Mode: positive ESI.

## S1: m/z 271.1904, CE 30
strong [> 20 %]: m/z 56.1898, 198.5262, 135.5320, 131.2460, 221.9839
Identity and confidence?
Ion formula probably C15H27O4+. Another ion of the same compound would help confirm this. Much of the strong signal is not assigned to this ion. The spectrum may be mixed. Eluted at 553 s.

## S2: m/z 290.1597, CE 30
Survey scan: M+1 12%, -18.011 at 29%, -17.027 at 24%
strong [> 20 %]: m/z 169.0861 [C9H13O3+ (C4H11NO3 lost)], 227.1285, 62.1787
What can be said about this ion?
The ion is C13H24NO6+. This scan alone may not settle the call. Eluted at 553 s.

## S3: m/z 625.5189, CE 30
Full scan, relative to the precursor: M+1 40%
strong [> 20 %]: m/z 341.3051 [C21H41O3+], 625.5204 [C41H69O4+ precursor], 95.0853 [C7H11+], 109.1014 [C8H13+], 71.0854 [C5H11+], 81.0698 [C6H9+], 67.0541 [C5H7+], 131.0857 [C10H11+], 85.1011 [C6H13+], 119.0858 [C9H11+]
Annotation?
Ion formula probably C41H69O4+. Eluted at 554 s.

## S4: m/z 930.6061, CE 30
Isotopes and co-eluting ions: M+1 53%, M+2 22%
strong [> 20 %]: m/z 625.5179 [C41H69O4+], 341.3049 [C21H41O3+]
medium [5–20 %]: m/z 286.9902 [C9H5NO10+•], 131.0848 [C10H11+], 267.2672 [C18H35O+], 626.5222, 123.1167 [C9H15+], 119.0857 [C9H11+], 443.4939, 235.1004
Annotation?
Tentatively the lipid PI 40:5 (C49H85O13P, [M+NH4]+). Eluted at 554 s.

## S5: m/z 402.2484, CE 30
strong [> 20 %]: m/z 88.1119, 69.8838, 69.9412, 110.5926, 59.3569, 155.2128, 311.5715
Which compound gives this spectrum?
Ion formula probably C20H36NO7+. Another ion of the same compound would help confirm this. Much of the strong signal is not assigned to this ion. The spectrum may be mixed. Eluted at 554 s.

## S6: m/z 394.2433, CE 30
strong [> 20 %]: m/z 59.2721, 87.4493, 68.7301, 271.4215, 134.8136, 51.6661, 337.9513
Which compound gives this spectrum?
Ion formula probably C18H36NO8+. Another ion of the same compound would help confirm this. Much of the strong signal is not assigned to this ion. The spectrum may be mixed. Eluted at 554 s.

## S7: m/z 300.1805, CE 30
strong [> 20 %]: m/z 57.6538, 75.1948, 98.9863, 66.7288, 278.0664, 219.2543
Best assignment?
The ion is C15H26NO5+. Another ion of the same compound would help confirm this. Much of the strong signal is not assigned to this ion. The spectrum may be mixed. Eluted at 554 s.

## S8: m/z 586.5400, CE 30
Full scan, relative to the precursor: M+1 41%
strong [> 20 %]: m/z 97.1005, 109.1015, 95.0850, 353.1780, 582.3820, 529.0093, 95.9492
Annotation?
Ion formula probably C35H72NO5+. Eluted at 554 s.

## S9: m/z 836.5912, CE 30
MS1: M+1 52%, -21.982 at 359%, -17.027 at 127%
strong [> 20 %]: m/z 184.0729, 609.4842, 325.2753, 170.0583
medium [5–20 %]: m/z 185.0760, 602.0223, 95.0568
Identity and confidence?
Tentatively the lipid PC 36:2;O3 (C44H84NO11P, [M+H]+). What was isolated is the M+2 isotope of that ion. Eluted at 554 s.

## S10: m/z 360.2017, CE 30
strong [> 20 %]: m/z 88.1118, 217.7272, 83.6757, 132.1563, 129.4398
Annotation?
Ion formula probably C17H30NO7+. This scan alone may not settle the call. Much of the strong signal is not assigned to this ion. The spectrum may be mixed. Eluted at 554 s.

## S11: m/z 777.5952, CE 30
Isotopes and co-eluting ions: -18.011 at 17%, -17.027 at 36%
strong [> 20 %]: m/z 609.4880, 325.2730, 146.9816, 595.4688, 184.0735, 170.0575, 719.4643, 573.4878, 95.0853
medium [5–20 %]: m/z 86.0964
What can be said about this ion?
Small ions: 95.0853 C7H11+, 86.0964 C5H12N+. Eluted at 554 s.

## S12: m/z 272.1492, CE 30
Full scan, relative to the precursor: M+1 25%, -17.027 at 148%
strong [> 20 %]: m/z 111.0439 [C6H7O2+ (C7H15NO3 lost)], 167.1066 [C10H15O2+ (C3H7NO3 lost)], 246.9775, 138.9099, 238.2420
Best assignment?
Likely formula C13H18O5 ([M+NH4]+, ion C13H22NO5+). This scan alone may not settle the call. Eluted at 554 s.

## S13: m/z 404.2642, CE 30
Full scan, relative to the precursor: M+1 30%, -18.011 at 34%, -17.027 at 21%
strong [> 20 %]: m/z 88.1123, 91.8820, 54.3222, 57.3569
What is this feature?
Ion formula probably C20H38NO7+. This scan alone may not settle the call. Much of the strong signal is not assigned to this ion. Eluted at 555 s.

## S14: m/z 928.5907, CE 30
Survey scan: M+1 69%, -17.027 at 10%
strong [> 20 %]: m/z 625.5192 [C41H69O4+], 286.9915, 341.3069 [C24H39N+•], 269.3094, 236.9580
Best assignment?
Ion formula probably C49H87NO13P+. Eluted at 555 s.
Possible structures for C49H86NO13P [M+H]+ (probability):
- CCC=CCC=CCC=CCC=CCC=CCCCC(=O)OC(COC(=O)CCCCCCCCCCCCCCCCC)COP(=O)(O)OCCNCC1(O)OCC(O)C(O)C1O, p=21%
- other, p=79%

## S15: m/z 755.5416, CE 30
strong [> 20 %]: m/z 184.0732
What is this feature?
[M+H]+ of C42H76NO8P; a weak lead is CCCCCC=CCC=CCC=CCC=CCCCC(=O)OCC(COP(=O)(O)OCCN(C)C)OC(=O)CCCCCCCCCCCCCC or something close to it. Class: Glycerophospholipids. What was isolated is the M+1 isotope of that ion. Eluted at 555 s.

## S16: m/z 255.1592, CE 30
strong [> 20 %]: m/z 121.1009 [C9H13+ (C5H10O4 lost)], 167.1069 [C10H15O2+ (C4H8O2 lost)], 123.0807 [C8H11O+ (C6H12O3 lost)], 79.0215, 57.9607, 62.0927, 138.0690
Which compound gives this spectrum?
Ion formula probably C14H23O4+. This scan alone may not settle the call. The spectrum may be mixed. Eluted at 555 s.
Possible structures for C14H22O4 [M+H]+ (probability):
- 1,4-dioxacyclohexadec-10-ene-5,16-dione, O=C1CCCCC=CCCCCC(=O)OCCO1, p=11%
- other, p=89%

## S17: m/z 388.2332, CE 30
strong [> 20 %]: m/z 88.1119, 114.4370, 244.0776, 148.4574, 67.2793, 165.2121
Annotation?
Ion formula probably C19H34NO7+. Another ion of the same compound would help confirm this. Much of the strong signal is not assigned to this ion. The spectrum may be mixed. Eluted at 556 s.

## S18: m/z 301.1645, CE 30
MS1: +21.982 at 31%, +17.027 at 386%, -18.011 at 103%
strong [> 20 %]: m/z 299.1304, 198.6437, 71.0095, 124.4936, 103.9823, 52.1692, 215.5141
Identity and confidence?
The ion is C15H25O6+. Another ion of the same compound would help confirm this. Much of the strong signal is not assigned to this ion. Eluted at 556 s.

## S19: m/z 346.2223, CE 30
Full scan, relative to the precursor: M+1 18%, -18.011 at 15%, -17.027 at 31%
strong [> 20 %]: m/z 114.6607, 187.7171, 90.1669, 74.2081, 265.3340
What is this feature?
Ion formula probably C17H32NO6+. This scan alone may not settle the call. Much of the strong signal is not assigned to this ion. Eluted at 556 s.

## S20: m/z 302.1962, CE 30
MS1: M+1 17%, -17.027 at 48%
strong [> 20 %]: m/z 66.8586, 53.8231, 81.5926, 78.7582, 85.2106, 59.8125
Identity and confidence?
Ion formula probably C15H28NO5+. This scan alone may not settle the call. Much of the strong signal is not assigned to this ion. Eluted at 556 s.

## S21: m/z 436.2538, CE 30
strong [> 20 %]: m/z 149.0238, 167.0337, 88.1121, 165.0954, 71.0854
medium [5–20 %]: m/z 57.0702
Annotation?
Small ions: 88.1121 C5H14N+, 71.0854 C5H11+, 57.0702 C4H9+. The spectrum may be mixed. Eluted at 556 s.

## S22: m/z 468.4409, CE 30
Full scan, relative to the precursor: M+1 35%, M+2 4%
strong [> 20 %]: m/z 468.4406 [C29H58NO3+ precursor], 368.3523 [C23H46NO2+ (C6H12O lost)], 311.2946 [C20H39O2+ (C9H19NO lost)]
medium [5–20 %]: m/z 328.3213 [C20H42NO2+ (C9H16O lost)], 369.3576, 62.0600 [C2H8NO+], 52.0491
weak [≤ 5 %]: m/z 102.0910 [C5H12NO+], 123.1164 [C9H15+]
Annotation?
Likely CCCCCCCCCCCCCCCCCC(=O)OCCN1C(C)(C)CC(O)CC1(C)C or a close isomer (C29H57NO3, [M+H]+). Eluted at 556 s.
Possible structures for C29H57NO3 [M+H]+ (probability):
- CCCCCCCCCCCCCCCCCC(=O)OCCN1C(C)(C)CC(O)CC1(C)C, p=70%
- other, p=30%

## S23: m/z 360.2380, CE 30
strong [> 20 %]: m/z 88.1118 [C5H14N+], 194.9928, 225.0536, 97.0643 [C6H9O+], 68.9843
Identity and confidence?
Ion formula probably C18H34NO6+. The spectrum may be mixed. Eluted at 557 s.

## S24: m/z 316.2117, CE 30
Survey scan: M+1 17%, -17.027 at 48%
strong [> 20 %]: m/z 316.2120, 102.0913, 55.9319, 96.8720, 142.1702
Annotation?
Ion formula probably C16H30NO5+. Eluted at 557 s.

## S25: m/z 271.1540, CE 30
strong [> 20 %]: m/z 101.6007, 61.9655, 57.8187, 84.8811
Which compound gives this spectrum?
Ion formula probably C14H23O5+. Another ion of the same compound would help confirm this. Much of the strong signal is not assigned to this ion. The spectrum may be mixed. Eluted at 557 s.

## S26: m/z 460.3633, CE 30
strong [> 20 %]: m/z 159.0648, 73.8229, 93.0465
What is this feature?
The ion is C25H50NO6+. This scan alone may not settle the call. Much of the strong signal is not assigned to this ion. The spectrum may be mixed. Eluted at 557 s.

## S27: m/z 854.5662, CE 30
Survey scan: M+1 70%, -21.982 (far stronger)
strong [> 20 %]: m/z 671.5005, 146.9816 [C2H5NaO4P+], 795.4929 [C45H73NaO8P+ (C3H9N lost)]
medium [5–20 %]: m/z 854.5632 [C48H82NNaO8P+ precursor], 649.5183 [C43H69O4+], 184.0728, 672.5030
Best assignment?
Likely formula C48H82NO8P ([M+Na]+, ion C48H82NNaO8P+). Eluted at 557 s.

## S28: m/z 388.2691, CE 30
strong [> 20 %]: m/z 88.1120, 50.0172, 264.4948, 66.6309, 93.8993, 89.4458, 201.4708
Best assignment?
The ion is C20H38NO6+. Another ion of the same compound would help confirm this. Much of the strong signal is not assigned to this ion. The spectrum may be mixed. Eluted at 557 s.

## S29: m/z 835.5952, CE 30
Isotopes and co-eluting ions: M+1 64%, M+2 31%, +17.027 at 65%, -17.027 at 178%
strong [> 20 %]: m/z 184.0731 [C5H15NO4P+], 185.0766
medium [5–20 %]: m/z 186.0776
What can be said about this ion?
Ion formula probably C47H84N2O8P+. Eluted at 557 s.

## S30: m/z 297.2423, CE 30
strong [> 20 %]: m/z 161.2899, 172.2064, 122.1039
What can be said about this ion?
Ion formula probably C18H33O3+. This scan alone may not settle the call. Much of the strong signal is not assigned to this ion. The spectrum may be mixed. Eluted at 557 s.

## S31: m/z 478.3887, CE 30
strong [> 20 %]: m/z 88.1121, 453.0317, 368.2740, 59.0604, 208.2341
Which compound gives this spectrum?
Ion formula probably C29H52NO4+. Much of the strong signal is not assigned to this ion. The spectrum may be mixed. Eluted at 557 s.

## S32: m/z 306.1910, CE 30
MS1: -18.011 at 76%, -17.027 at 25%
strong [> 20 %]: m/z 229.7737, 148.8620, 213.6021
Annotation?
Ion formula probably C14H28NO6+. This scan alone may not settle the call. Much of the strong signal is not assigned to this ion. Eluted at 558 s.

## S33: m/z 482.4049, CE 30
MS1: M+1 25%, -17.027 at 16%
strong [> 20 %]: m/z 89.0595, 133.0858, 177.1133, 195.1225 [C8H19O5+], 203.7799
Annotation?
Likely formula C25H52O7 ([M+NH4]+, ion C25H56NO7+). This scan alone may not settle the call. Eluted at 558 s.
Possible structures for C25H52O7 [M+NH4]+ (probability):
- CCCCCCCCCCCCCOCCOCCOCCOCCOCCOCCO, p=34%
- other, p=66%

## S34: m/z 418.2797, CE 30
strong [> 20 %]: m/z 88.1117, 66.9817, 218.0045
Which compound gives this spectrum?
Ion formula probably C21H40NO7+. This scan alone may not settle the call. Much of the strong signal is not assigned to this ion. The spectrum may be mixed. Eluted at 558 s.

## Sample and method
Organism: Caenorhabditis elegans
Mass spectrometer: Thermo Orbitrap ID-X Tribrid
Study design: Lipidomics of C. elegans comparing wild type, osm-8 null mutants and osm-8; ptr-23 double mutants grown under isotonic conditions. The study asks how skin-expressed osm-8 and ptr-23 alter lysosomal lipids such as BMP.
Method: positive mode lipidomics, C18
Material: whole worms (day 1 adults)
Medium: NGM plates with OP50, 51 mM NaCl
Genotype: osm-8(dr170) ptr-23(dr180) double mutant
Time: day 1 adult
Dataset: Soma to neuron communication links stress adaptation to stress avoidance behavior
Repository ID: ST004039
